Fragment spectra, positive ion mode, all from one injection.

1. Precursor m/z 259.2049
85.0288 349
104.1072 261
105.0338 110 C7H5O+
111.0444 57
113.9640 240
129.1384 280
131.0488 378 C9H7O+
150.9839 63
175.1114 999 C12H15O+ loss of C6H12
189.1274 230 C13H17O+ loss of C5H10
191.0365 85
217.9908 74
219.0307 92
259.2063 211 C18H27O+ precursor
ID: Likely formula C18H26O ([M+H]+, ion C18H27O+). It comes off at 372 s.
Possible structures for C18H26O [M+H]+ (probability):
- Tonalide, CC(=O)c1cc2c(cc1C)C(C)(C)C(C)CC2(C)C 33%
- traseolide, CC(=O)c1cc2c(cc1C)C(C)(C)C(C)C2C(C)C 5%
- CC(=O)c1cc2c(cc1C)C(C)(C)CC(C)C2(C)C 4%
- something else 58%

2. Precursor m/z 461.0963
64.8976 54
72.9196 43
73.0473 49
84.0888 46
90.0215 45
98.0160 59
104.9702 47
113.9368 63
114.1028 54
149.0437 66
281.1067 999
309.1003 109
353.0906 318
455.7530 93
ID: Candidate ion formulas, none certain: C16H21N4O10S+, score 0.14. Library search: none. It comes off at 385 s.

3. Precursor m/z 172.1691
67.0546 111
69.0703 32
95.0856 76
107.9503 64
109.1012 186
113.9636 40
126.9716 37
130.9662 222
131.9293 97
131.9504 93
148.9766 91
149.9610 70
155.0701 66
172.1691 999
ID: Tentative composition C10H22NO+. It comes off at 386 s.

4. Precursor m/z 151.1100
59.0498 69 C3H7O+ loss of C7H8
67.0548 51 C5H7+ loss of C5H8O
73.0653 237 C4H9O+ loss of C6H6
81.0703 68 C6H9+ loss of C4H6O
89.0600 176
93.0701 70 C7H9+ loss of C3H6O
95.0494 43 C6H7O+ loss of C4H8
107.0857 86 C8H11+ loss of C2H4O
109.0648 999 C7H9O+ loss of C3H6
109.1013 50 C8H13+ loss of C2H2O
110.0681 51
123.0803 266 C8H11O+ loss of C2H4
135.1011 81
151.1114 216 C10H15O+ precursor
ID: Likely formula C10H14O ([M+H]+, ion C10H15O+). It comes off at 402 s.
Possible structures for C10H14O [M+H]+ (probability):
- 2-Methyl-5-(prop-1-en-2-yl)cyclohex-3-enone, C=C(C)C1C=CC(C)C(=O)C1 43%
- 1s-(-)-Verbenone, CC1=CC(=O)C2CC1C2(C)C 9%
- Carvone, C=C(C)C1CC=C(C)C(=O)C1 4%
- something else 44%

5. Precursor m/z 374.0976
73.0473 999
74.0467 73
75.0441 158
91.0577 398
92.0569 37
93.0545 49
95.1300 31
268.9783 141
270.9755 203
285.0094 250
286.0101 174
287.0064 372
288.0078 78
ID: Reads as metal adduct ion. It comes off at 409 s.

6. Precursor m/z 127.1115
55.0549 111 C4H7+ loss of C4H8O
67.0549 349 C5H7+ loss of C3H8O
69.0340 140 C4H5O+ loss of C4H10
69.0704 191 C5H9+ loss of C3H6O
71.0496 137 C4H7O+ loss of C4H8
79.0548 164 C6H7+ loss of C2H8O
81.0339 293
81.0703 897 C6H9+ loss of C2H6O
83.0860 111 C6H11+ loss of C2H4O
85.0651 232 C5H9O+ loss of C3H6
109.0285 441
109.0648 292
109.1012 999 C8H13+ loss of H2O
127.1115 127 C8H15O+ precursor
ID: Likely formula C8H14O ([M+H]+, ion C8H15O+). It comes off at 409 s.

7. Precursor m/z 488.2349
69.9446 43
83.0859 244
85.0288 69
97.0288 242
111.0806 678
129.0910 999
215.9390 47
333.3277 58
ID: Fragments with one fitting formula: 111.0806 C7H11O+, 97.0288 C5H5O2+, 85.0288 C4H5O2+, 83.0859 C6H11+. Candidate ion formulas, none certain: C29H34N3O2S+, score 0.15; C30H35NO3P+, score 0.15; C23H35N3NaO7+, score 0.12. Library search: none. It comes off at 412 s.

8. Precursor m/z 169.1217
69.0704 999 C5H9+
83.0860 342 C6H11+ loss of C4H6O2
89.0712 280
93.0702 408 C7H9+ loss of C3H8O2
95.0858 257 C7H11+ loss of C3H6O2
97.0650 293 C6H9O+ loss of C4H8O
107.0857 595 C8H11+ loss of C2H6O2
109.1015 318 C8H13+ loss of C2H4O2
111.0805 419 C7H11O+ loss of C3H6O
125.0960 501 C8H13O+ loss of C2H4O
130.9660 548
135.1168 445
153.0904 333 C9H13O2+ loss of CH4
153.1274 327
ID: Likely formula C10H16O2 ([M+H]+, ion C10H17O2+). It comes off at 421 s.

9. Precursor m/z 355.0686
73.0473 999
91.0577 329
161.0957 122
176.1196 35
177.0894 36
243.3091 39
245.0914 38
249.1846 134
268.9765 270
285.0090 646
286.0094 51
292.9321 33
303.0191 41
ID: Reads as siloxane background ion. It comes off at 421 s.

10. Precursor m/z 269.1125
59.0498 56 C3H7O+
69.0704 94 C5H9+
90.0245 59
98.9844 80
136.0621 105
148.9895 347
149.0228 128 C8H5O3+
177.0540 68 C10H9O3+ loss of C2H8N2O2
177.0915 84 C11H13O2+ loss of CH4N2O3
186.8221 54
195.1018 188 C11H15O3+ loss of CH2N2O2
211.0418 113
224.0547 999 C10H10NO5+ loss of C2H7N
233.1543 73
ID: Tentative composition C12H17N2O5+. It comes off at 428 s.

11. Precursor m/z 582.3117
70.0655 229 C4H8N+
72.0814 75 C4H10N+
84.0814 105 C5H10N+
86.0966 69 C5H12N+
100.0759 221 C5H10NO+
116.0707 364 C5H10NO2+
140.0701 68 C7H10NO2+
155.0810 208 C7H11N2O2+
185.0915 999 C8H13N2O3+
225.0863 766 C10H13N2O4+
243.0973 80 C10H15N2O5+
243.1693 78
324.1543 241 C15H22N3O5+
340.1473 281 C10H22N5O8+
ID: Likely formula C27H43N5O9 ([M+H]+, ion C27H44N5O9+). It comes off at 430 s.
Possible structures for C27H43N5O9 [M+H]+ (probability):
- CCC(C)C(NC(=O)C1CCCCN1C(=O)C1CCCN1C(=O)CC(NC(=O)C1CC(O)CCN1)C(=O)O)C(=O)O (in silico) 11%
- something else 89%

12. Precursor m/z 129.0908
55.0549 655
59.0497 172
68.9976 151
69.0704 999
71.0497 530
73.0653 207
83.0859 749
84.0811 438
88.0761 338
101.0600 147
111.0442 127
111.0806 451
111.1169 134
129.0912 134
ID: Precursor loses H2O to 111.0806, C2H4 to 101.0600, CH2O2 to 83.0859, C2H4O2 to 69.0704. Fragments with one fitting formula: 111.0806 C7H11O+, 101.0600 C5H9O2+, 88.0761 C4H10NO+, 84.0811 C5H10N+, 83.0859 C6H11+, 73.0653 C4H9O+, 71.0497 C4H7O+, 69.0704 C5H9+, 59.0497 C3H7O+, 55.0549 C4H7+. Often a marker: 84.0811 (lysine or pipecolate immonium); isomers are possible. Formula: undetermined. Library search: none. It comes off at 431 s.

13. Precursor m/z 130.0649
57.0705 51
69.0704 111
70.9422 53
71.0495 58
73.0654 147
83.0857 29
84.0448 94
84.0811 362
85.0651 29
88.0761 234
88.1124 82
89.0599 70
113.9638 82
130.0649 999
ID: Tentative composition C9H8N+. This spectrum alone may not be enough to confirm it. It comes off at 433 s.

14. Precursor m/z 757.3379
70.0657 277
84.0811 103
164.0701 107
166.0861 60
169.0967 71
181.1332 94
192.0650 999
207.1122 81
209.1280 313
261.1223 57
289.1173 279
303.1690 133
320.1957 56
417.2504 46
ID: Fragments with one fitting formula: 84.0811 C5H10N+, 70.0657 C4H8N+. Often a marker: 70.0657 (proline immonium); isomers are possible. Formula: undetermined. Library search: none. It comes off at 436 s.

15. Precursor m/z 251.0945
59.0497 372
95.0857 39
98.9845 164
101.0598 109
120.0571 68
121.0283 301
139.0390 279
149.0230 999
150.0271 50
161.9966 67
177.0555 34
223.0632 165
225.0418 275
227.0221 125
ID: Precursor loses C2H4 to 223.0632. Fragments with one fitting formula: 101.0598 C5H9O2+, 59.0497 C3H7O+. Formula: undetermined. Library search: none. It comes off at 437 s.

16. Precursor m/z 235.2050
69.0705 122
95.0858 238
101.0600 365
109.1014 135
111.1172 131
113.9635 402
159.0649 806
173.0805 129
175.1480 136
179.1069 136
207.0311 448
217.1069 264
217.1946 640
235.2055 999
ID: Tentative composition C16H27O+. It comes off at 437 s.

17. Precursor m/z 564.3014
70.0657 395 C4H8N+
82.0655 234 C5H8N+
84.0812 337 C5H10N+
112.0758 188 C6H10NO+
116.0707 301 C5H10NO2+
137.0707 238 C7H9N2O+
140.0705 240 C7H10NO2+
185.0913 501 C8H13N2O3+
207.0760 999 C10H11N2O3+
243.1694 440
294.1430 213
322.1378 627
324.1546 527 C15H22N3O5+
433.2061 480 C21H29N4O6+
ID: Tentatively CCC(C)C1NC(=O)C2CCCCN2C(=O)C2CCCN2C(=O)CC(C(=O)O)NC(=O)C2CC(CCN2)OC1=O or a related isomer (C27H41N5O8, [M+H]+). It comes off at 437 s.
Possible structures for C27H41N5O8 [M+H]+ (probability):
- CCC(C)C1NC(=O)C2CCCCN2C(=O)C2CCCN2C(=O)CC(C(=O)O)NC(=O)C2CC(CCN2)OC1=O 23%
- something else 77%

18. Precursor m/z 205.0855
57.0706 83 C4H9+
87.0444 193 C4H7O2+
101.0600 107 C5H9O2+
109.1012 64
111.0444 79 C6H7O2+ loss of C6H6O
123.1170 33
129.0545 32
135.9453 31
149.0231 999 C8H5O3+ loss of C4H8
150.0269 32
163.9395 118
178.0504 85
ID: Tentatively Monobutyl phthalate, CCCCOC(=O)c1ccccc1C(=O)O (C12H14O4, [M+H-H2O]+). It comes off at 438 s.
Possible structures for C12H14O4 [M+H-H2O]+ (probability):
- Monobutyl phthalate, CCCCOC(=O)c1ccccc1C(=O)O 59%
- something else 41%

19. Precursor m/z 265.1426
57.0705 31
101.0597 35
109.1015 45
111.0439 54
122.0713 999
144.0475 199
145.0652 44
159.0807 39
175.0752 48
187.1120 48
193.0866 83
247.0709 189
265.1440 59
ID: Composition C15H21O4+; not identified further. A better scan would help confirm this. It comes off at 438 s.

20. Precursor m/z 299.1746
57.0706 8 C4H9+
81.0703 7 C6H9+
86.0962 8 C5H12N+
114.0914 12 C6H12NO+
139.9815 8
153.0183 12
186.1498 8
191.2040 7
208.1117 49 C15H14N+ loss of C3H9NO2
239.1540 58 C16H19N2+ loss of C2H4O2
257.2451 9
281.0496 55
282.0510 14
299.1747 999 C18H23N2O2+ precursor
ID: Tentative composition C18H23N2O2+. It comes off at 438 s.

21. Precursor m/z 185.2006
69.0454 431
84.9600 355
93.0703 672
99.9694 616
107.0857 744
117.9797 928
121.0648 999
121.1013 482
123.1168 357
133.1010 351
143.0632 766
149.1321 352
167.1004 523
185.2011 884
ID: Formula: undetermined. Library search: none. It comes off at 439 s.

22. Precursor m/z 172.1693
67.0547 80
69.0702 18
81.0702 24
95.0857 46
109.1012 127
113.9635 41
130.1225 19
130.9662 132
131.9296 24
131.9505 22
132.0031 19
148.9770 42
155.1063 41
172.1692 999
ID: Likely formula C10H21NO ([M+H]+, ion C10H22NO+). It comes off at 442 s.

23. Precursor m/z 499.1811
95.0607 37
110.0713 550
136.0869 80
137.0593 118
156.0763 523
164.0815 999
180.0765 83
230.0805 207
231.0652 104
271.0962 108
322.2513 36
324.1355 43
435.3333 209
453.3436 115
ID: Fragments with one fitting formula: 156.0763 C6H10N3O2+, 136.0869 C7H10N3+, 110.0713 C5H8N3+. Often a marker: 110.0713 (histidine immonium); isomers are possible. Formula: undetermined. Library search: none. It comes off at 448 s.

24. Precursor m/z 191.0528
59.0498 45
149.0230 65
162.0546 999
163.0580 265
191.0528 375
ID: Likely formula C10H7NO3 ([M+H]+, ion C10H8NO3+). What was isolated is the M+1 isotope of that ion. It comes off at 449 s.

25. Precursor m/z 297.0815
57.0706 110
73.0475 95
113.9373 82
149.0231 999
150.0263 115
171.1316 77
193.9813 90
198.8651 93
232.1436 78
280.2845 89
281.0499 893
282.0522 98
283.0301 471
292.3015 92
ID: Reads as siloxane background ion. It comes off at 449 s.

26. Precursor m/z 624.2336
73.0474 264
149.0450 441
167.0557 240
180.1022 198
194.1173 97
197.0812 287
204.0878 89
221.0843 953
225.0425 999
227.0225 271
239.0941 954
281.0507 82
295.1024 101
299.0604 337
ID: Reads as siloxane background ion. It comes off at 449 s.

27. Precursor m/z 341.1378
114.0915 168
137.0597 838 C8H9O2+
187.0754 351 C12H11O2+
189.0912 321 C12H13O2+
209.1658 331
217.0872 278
227.1753 177
263.1072 159 C18H15O2+ loss of C2H6O3
291.1018 464 C19H15O3+ loss of CH6O2
307.0972 153 C19H15O4+ loss of CH6O
322.2477 999
323.1273 164 C20H19O4+ loss of H2O
323.2521 355
325.1060 164 C19H17O5+ loss of CH4
ID: Composition C20H21O5+; not identified further. It comes off at 449 s.
Possible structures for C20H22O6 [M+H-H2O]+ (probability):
- pinoresinol, COc1cc(C2OCC3C(c4ccc(O)c(OC)c4)OCC23)ccc1O 35%
- COc1cc(C2c3cc(O)c(OC)cc3CC3C(O)OCC23)ccc1O 6%
- Sanshodiol, COc1cc(C2OCC(Cc3ccc4c(c3)OCO4)C2CO)ccc1O 4%
- something else 55%

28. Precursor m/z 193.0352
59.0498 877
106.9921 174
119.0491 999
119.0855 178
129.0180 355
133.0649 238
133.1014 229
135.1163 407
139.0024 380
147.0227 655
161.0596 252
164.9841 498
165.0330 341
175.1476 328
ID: Fragments with one fitting formula: 59.0498 C3H7O+. Formula: undetermined. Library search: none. It comes off at 449 s.

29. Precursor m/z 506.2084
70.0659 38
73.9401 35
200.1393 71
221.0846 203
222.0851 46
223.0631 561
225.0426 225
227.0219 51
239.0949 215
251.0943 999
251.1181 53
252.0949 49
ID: Reads as siloxane background ion. It comes off at 452 s.

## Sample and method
Listed for the study as a whole: Bacteria, Fungi
MS platform: Q Exactive Plus
Setting: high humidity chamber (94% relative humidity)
Material: building material coupon swab
Project: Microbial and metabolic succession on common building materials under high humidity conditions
